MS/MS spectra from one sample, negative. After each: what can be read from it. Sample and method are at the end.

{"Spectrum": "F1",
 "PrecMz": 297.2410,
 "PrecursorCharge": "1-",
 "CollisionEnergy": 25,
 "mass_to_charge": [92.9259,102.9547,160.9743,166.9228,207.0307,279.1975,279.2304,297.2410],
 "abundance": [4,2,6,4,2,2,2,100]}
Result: Precursor loses H2O to 279.2304. Ion formula probably C18H33O3-. Elutes at 6.3 min.

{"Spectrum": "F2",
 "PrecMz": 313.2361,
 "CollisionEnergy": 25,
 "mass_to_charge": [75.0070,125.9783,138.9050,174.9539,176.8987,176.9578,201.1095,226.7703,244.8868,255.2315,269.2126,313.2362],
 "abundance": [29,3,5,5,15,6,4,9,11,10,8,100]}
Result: Ion formula probably C18H33O4-. Elutes at 6.3 min.

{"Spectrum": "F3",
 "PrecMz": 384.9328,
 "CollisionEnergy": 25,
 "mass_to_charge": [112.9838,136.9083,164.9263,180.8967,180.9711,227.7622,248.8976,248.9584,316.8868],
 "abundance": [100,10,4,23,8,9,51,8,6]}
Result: Reads as inorganic or metal-containing ion. Elutes at 6.4 min.

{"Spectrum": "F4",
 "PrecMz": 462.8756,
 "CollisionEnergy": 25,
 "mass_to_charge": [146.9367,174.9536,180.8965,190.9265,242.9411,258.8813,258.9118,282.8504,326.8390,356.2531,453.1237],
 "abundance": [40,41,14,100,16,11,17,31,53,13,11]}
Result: Reads as inorganic or metal-containing ion. Elutes at 6.4 min.

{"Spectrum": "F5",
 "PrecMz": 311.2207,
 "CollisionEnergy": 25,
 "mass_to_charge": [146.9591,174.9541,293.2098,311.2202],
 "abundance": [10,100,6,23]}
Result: Ion formula probably C18H31O4-. Some main peaks are unassigned, so the spectrum may be mixed. The spectrum may be mixed. Elutes at 6.4 min.

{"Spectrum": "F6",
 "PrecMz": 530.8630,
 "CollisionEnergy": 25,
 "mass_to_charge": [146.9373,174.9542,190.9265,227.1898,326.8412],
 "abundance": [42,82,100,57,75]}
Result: Reads as inorganic or metal-containing ion. Elutes at 6.4 min.

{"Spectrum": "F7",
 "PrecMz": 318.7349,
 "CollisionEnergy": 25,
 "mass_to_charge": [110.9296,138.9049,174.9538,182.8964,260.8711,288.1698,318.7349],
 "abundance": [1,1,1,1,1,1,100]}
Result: Reads as inorganic or metal-containing ion. Elutes at 6.4 min.

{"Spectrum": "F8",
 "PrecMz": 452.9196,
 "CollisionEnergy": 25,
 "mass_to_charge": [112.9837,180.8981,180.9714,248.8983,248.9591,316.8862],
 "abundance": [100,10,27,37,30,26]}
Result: Reads as inorganic or metal-containing ion. Elutes at 6.4 min.

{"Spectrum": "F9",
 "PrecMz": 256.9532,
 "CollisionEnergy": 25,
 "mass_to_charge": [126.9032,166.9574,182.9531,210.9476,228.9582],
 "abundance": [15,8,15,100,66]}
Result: Reads as inorganic or metal-containing ion. Elutes at 6.4 min.

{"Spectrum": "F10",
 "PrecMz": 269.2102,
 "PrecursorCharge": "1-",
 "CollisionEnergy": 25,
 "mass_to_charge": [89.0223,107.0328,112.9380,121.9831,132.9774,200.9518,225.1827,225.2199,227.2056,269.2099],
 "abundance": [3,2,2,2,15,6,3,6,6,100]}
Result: Precursor loses CO2 to 225.2199. Ion formula probably C16H29O3-. A better scan would help confirm this. Elutes at 6.4 min.

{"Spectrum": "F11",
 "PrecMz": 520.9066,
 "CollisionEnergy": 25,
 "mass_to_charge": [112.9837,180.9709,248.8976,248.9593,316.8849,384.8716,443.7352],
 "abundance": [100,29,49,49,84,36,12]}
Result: Reads as inorganic or metal-containing ion. Elutes at 6.4 min.

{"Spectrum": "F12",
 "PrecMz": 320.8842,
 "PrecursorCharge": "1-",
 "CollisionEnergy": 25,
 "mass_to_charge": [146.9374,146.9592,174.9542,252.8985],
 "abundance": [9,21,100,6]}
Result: Reads as inorganic or metal-containing ion. Elutes at 6.4 min.

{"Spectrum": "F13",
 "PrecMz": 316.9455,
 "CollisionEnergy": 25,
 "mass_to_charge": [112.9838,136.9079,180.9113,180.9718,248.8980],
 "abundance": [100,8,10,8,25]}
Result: Reads as inorganic or metal-containing ion. The spectrum may be mixed. Elutes at 6.4 min.

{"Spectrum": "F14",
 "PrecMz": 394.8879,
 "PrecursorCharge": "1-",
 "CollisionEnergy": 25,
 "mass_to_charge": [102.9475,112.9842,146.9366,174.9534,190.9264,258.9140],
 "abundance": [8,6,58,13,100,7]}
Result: Reads as inorganic or metal-containing ion. Elutes at 6.4 min.

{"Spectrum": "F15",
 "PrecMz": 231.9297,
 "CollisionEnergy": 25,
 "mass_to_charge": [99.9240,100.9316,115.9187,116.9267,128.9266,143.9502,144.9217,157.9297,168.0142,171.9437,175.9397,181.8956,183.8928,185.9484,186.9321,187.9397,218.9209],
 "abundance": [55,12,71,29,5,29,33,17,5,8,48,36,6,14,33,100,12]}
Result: Reads as inorganic or metal-containing ion. Elutes at 6.4 min.

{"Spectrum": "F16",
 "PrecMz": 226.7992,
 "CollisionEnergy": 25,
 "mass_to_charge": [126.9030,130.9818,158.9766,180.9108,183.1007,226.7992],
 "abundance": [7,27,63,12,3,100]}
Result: Reads as inorganic or metal-containing ion. The spectrum may be mixed. Elutes at 6.4 min.

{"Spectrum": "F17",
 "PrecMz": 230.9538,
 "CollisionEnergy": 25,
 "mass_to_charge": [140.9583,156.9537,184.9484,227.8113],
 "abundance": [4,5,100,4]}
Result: Reads as inorganic or metal-containing ion. Elutes at 6.4 min.

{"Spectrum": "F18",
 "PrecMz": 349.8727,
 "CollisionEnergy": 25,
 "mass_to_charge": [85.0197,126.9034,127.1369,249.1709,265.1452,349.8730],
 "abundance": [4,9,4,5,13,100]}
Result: Reads as inorganic or metal-containing ion. A better scan would help confirm this. Elutes at 6.4 min.

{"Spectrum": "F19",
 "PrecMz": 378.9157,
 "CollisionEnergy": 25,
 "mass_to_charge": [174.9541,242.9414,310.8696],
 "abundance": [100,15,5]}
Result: Reads as inorganic or metal-containing ion. Elutes at 6.4 min.

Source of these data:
Sample origin: Mus musculus
Acquired on: Thermo Q Exactive Plus Orbitrap
Study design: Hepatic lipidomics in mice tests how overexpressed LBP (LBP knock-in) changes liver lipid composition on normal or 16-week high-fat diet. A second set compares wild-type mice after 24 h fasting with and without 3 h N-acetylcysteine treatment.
Time: 16 weeks
Material: liver
Genotype: wild type
Method: negative mode, reversed phase C18
Treatment: high-fat diet
Project: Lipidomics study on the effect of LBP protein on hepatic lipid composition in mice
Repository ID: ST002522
